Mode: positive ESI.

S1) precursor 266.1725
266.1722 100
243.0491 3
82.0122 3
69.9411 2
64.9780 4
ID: Ion formula C13H25NNaO3+; adduct and structure open. Another ion of the same compound would help confirm this. RT 17.7 min.

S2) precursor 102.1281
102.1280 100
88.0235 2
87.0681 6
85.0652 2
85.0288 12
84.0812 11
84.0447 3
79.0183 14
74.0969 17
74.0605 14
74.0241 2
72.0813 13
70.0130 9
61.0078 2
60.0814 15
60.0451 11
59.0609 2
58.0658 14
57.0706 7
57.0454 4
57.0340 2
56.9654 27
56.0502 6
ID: Neutral losses: C2H4 to 74.0969, C3H6 to 60.0814, C2H7N to 57.0706. Small ions: 72.0813 C4H10N+. Formula: undetermined. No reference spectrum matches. RT 17.8 min.

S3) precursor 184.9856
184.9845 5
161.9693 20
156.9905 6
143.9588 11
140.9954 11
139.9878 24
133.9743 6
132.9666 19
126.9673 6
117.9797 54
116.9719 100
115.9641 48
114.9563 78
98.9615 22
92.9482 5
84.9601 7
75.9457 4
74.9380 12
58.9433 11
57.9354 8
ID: Likely inorganic or metal-containing ion. (p = 0.80). RT 17.7 min.

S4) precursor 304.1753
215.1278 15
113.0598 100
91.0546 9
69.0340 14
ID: [M+NH4]+ of C14H22O6, probably C=C(C)C(=O)OCCOCCOCCOC(=O)C(=C)C. Likely class: Carboxylic acids and derivatives. (p = 0.74). RT 17.7 min.
Ranked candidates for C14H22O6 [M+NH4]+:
  C=C(C)C(=O)OCCOCCOCCOC(=O)C(=C)C: 0.74
  something else: 0.26

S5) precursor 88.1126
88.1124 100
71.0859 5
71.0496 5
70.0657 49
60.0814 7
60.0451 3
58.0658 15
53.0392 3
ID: Neutral losses: NH3 to 71.0859, C2H4 to 60.0814. C5H14N+; most likely C5H13N as [M+H]+. No structure assigned. RT 17.7 min.

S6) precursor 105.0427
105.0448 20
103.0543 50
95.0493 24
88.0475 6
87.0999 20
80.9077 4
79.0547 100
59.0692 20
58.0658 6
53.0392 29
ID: Formula: undetermined. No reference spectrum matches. RT 17.7 min.

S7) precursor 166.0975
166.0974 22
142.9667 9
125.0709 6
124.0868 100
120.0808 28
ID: Neutral losses: C2H2O to 124.0868. C8H12N3O+; most likely C8H11N3O as [M+H]+. No structure assigned. (p = 0.87). RT 17.7 min.

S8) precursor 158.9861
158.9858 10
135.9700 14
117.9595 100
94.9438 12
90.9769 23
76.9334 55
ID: Likely inorganic or metal-containing ion. (p = 0.80). RT 17.8 min.

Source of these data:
MS platform: Q Exactive Plus
Run type: blank
Study: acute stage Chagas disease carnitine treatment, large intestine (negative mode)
